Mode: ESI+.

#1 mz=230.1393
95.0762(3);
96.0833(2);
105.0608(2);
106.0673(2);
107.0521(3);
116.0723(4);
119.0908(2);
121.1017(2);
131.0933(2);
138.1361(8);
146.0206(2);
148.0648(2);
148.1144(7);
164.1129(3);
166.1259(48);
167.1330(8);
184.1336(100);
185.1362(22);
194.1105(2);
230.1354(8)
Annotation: Tentative composition C12H16N5+. May be an in-source fragment. Eluted at 0.8 min.

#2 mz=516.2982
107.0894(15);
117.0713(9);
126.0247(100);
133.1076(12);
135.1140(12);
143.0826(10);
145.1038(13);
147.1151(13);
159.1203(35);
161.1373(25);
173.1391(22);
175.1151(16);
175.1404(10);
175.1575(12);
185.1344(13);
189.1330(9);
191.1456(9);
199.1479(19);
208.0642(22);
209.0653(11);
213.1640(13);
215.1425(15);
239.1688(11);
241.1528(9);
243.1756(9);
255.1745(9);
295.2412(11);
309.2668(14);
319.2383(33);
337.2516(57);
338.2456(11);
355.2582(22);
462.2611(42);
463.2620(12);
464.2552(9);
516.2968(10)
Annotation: Fragment formulas: 337.2516 C24H33O+, 208.0642 C7H14NO4S+, 199.1479 C15H19+, 159.1203 C9H19S+. Ion formula C26H46NO7S+; adduct and structure open. Likely class: Steroids and steroid derivatives. Eluted at 3.9 min.

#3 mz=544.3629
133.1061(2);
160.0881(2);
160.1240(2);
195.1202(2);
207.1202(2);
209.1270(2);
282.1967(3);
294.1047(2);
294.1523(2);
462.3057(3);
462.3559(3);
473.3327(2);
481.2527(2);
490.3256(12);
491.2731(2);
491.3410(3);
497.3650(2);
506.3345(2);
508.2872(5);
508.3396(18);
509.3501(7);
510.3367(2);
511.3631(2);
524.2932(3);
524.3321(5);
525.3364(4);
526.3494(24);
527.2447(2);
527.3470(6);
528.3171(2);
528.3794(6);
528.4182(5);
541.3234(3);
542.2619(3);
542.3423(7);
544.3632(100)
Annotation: Neutral losses: H2O to 526.3494, 2 H2O to 508.3396. Candidate ion formulas, none certain: C32H50NO6+ 0.86. If C32H50NO6+: fragment formulas: 526.3494 C32H48NO5+, 508.3396 C32H46NO4+. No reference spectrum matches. Eluted at 4.2 min.

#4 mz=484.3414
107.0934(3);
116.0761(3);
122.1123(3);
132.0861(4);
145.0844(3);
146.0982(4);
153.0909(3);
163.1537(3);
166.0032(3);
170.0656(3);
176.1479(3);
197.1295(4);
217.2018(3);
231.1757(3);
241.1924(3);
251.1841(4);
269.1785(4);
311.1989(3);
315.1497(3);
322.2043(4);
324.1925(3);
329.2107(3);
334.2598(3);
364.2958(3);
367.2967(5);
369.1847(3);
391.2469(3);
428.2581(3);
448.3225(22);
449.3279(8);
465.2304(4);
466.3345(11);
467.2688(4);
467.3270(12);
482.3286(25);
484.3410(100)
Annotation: Neutral losses: H2O to 466.3345, 2 H2O to 448.3225. Tentative composition C28H47NNaO4+. Another ion of the same compound would help confirm this. Eluted at 4.3 min.

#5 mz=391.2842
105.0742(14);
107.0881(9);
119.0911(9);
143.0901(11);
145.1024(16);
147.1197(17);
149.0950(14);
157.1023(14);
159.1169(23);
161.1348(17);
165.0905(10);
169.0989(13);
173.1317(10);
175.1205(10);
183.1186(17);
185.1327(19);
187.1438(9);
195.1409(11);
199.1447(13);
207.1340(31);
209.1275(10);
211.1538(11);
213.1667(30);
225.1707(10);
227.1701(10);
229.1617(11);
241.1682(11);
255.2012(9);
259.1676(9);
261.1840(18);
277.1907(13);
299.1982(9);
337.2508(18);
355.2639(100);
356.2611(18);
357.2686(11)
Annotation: Neutral losses: 2 H2O to 355.2639, 3 H2O to 337.2508. Main product ions: 355.2639 C24H35O2+, 159.1169 C12H15+. Ion formula C24H39O4+; adduct and structure open. Much of the strong signal is not assigned to this ion. Eluted at 4.4 min.

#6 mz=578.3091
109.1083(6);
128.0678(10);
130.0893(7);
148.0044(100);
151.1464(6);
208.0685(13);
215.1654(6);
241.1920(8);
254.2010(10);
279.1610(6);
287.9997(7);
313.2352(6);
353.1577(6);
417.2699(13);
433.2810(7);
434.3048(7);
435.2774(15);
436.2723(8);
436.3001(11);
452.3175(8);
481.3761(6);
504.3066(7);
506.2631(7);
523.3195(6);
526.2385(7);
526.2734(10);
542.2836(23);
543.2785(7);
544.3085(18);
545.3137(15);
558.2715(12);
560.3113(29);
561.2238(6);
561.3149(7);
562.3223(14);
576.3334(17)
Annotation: Main product ions: 215.1654 C12H23O3+, 148.0044 C2H7NNaO3S+, 128.0678 C4H11NNaO2+. Tentative composition C29H49NNaO7S+. Eluted at 4.4 min.

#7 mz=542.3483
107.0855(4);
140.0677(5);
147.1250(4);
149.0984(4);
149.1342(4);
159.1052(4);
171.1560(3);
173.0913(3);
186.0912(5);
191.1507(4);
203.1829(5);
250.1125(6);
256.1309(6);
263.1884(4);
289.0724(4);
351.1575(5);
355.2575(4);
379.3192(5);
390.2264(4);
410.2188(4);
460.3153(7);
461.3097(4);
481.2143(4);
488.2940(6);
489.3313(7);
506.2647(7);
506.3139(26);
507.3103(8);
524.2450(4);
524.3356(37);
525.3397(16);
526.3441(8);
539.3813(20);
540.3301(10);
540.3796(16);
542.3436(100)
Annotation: Neutral losses: H2O to 524.3356, H2O + NH3 to 507.3103. By mass alone: 147.1250 C5H15N4O+, 107.0855 C8H11+. Formula: undetermined. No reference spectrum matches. Eluted at 4.5 min.

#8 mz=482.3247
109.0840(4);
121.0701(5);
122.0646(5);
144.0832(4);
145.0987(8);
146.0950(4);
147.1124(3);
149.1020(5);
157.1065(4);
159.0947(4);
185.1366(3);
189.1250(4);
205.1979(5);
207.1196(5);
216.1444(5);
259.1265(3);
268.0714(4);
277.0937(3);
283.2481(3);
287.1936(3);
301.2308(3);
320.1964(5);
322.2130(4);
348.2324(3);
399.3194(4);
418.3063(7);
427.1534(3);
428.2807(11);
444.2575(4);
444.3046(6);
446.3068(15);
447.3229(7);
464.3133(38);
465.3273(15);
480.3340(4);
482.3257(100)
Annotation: Neutral losses: H2O to 464.3133, 2 H2O to 446.3068, CH2O2 + H2O to 418.3063. Formula: undetermined. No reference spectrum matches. Eluted at 4.5 min.

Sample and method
Source given for the study: animalia
Acquired on: maXis
Preparation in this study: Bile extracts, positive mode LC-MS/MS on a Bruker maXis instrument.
Material: bile
Method: positive mode LC-MS/MS, maXis
Data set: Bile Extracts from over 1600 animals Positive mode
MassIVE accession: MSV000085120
